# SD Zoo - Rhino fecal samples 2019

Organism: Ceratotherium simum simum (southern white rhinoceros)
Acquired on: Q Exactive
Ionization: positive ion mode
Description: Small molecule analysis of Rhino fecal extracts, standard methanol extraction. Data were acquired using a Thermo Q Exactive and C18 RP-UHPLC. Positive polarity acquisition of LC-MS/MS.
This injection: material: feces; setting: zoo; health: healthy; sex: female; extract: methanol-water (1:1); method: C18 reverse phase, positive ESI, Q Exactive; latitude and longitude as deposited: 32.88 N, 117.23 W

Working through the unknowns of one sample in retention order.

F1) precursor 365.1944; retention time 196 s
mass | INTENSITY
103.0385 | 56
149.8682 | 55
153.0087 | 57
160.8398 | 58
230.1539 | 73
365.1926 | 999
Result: Best ion formula, uncertain: C18H30NaO6+. A better scan would help confirm this.

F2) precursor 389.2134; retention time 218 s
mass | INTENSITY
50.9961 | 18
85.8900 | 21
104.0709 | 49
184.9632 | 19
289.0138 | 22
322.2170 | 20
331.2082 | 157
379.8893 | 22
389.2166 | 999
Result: Composition C17H34NaO8+; not identified further. A better scan would help confirm this.

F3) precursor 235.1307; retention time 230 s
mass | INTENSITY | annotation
55.0547 | 267 | C4H7+
67.0548 | 75 | C5H7+
69.0702 | 150 | C5H9+
79.0544 | 131 | C6H7+
81.0700 | 379 | C6H9+
83.0859 | 72 | C6H11+
84.9599 | 115 | 
91.0542 | 152 | C7H7+
93.0697 | 529 | C7H9+
95.0489 | 75 | C6H7O+
95.0855 | 277 | C7H11+
97.1011 | 768 | C7H13+
105.0698 | 417 | C8H9+
107.0856 | 561 | C8H11+
109.0650 | 91 | C7H9O+
109.1008 | 130 | C8H13+
119.0856 | 461 | C9H11+
121.0647 | 79 | C8H9O+
121.1009 | 466 | C9H13+
133.1012 | 340 | C10H13+
135.0797 | 92 | C9H11O+
135.1166 | 106 | C10H15+
143.1068 | 93 | C8H15O2+ (loss of C4H5NaO)
147.1167 | 226 | C11H15+ (loss of CH5NaO3)
157.1007 | 109 | C12H13+ (loss of H7NaO3)
161.1322 | 860 | C12H17+ (loss of H3NaO3)
175.1111 | 148 | C12H15O+ (loss of H5NaO2)
179.1059 | 129 | C11H15O2+ (loss of CH5NaO)
189.1268 | 83 | 
189.1636 | 122 | 
199.1478 | 145 | 
212.9466 | 100 | 
213.0805 | 86 | 
217.1585 | 291 | 
231.0905 | 70 | 
235.1305 | 999 | C12H20NaO3+ precursor
Result: Best ion formula, uncertain: C12H20NaO3+.

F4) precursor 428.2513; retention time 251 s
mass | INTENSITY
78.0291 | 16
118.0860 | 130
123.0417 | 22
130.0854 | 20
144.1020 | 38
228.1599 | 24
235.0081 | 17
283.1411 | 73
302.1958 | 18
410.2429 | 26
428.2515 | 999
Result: Fragments with one fitting formula: 144.1020 C7H14NO2+, 118.0860 C5H12NO2+. Ranked ion formulas (unconfirmed): C22H35N3NaO4+ 0.16.

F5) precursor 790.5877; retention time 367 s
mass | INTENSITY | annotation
57.0341 | 52 | C3H5O+
59.0496 | 999 | C3H7O+
117.0911 | 380 | C6H13O2+
175.1338 | 83 | 
218.9671 | 67 | 
286.8681 | 76 | 
368.0972 | 75 | 
511.7588 | 82 | 
523.4162 | 85 | 
Result: Likely CC(O)COC(C)COC(C)COC(C)COC(C)COC(C)COC(C)COC(C)COC(C)COC(C)COC(C)COC(C)COC(C)CO (C39H80O14, [M+NH4]+).
Candidates for C39H80O14 [M+NH4]+, with the chance of each: CC(O)COC(C)COC(C)COC(C)COC(C)COC(C)COC(C)COC(C)COC(C)COC(C)COC(C)COC(C)COC(C)CO 0.75; other 0.25

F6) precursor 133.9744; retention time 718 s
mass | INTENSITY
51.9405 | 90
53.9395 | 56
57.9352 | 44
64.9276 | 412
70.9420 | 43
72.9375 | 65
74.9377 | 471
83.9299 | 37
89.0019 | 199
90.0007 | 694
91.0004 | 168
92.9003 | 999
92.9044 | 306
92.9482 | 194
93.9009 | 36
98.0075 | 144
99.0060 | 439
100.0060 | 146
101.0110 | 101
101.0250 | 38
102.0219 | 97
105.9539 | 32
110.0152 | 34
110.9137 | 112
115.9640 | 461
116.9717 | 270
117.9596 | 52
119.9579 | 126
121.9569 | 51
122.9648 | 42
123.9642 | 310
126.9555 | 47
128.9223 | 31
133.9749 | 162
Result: Likely inorganic or metal-containing ion.

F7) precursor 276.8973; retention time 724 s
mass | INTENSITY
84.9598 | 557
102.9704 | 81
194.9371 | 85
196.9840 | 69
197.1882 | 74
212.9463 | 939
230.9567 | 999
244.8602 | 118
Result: Likely inorganic or metal-containing ion.
